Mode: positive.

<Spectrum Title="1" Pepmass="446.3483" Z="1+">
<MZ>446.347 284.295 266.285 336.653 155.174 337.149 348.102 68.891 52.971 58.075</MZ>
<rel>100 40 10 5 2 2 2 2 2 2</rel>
<annotation>"C24H48NO6+ (precursor)" "C18H38NO+" "C18H36N+" "" "" "" "" "" "" ""</annotation>
</Spectrum>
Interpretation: Best ion formula, uncertain: C24H48NO6+. tR 6.5 min.

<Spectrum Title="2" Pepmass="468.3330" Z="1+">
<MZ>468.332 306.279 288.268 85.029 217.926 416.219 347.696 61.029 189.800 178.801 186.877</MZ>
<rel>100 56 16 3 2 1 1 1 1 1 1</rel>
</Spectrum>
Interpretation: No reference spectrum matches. Tentative formulas, best first: C26H46NO6+ (59% of fragment height). Top candidate: [M+H]+ of C26H45NO6. If C26H46NO6+: peaks explained: 306.279 C20H36NO+, 288.268 C20H34N+, 85.029 C4H5O2+. Losses from the precursor: C6H10O5 to 306.279, C6H12O6 to 288.268. tR 6.1 min.

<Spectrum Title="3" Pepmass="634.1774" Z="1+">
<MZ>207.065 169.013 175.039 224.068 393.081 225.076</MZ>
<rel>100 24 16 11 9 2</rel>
<annotation>"C11H11O4+" "C7H5O5+" "C10H7O3+" "C11H12O5+•" "C18H17O10+" ""</annotation>
</Spectrum>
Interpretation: C29H32NO15+; most likely C29H28O15 as [M+NH4]+. No structure assigned. tR 5.9 min.

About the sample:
Organism: Anthurium andraeanum
MS platform: Orbitrap Fusion
Material: leaf
Setting: botanical garden, adult live plants
Data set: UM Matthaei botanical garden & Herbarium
Keywords: Plant peptides
MassIVE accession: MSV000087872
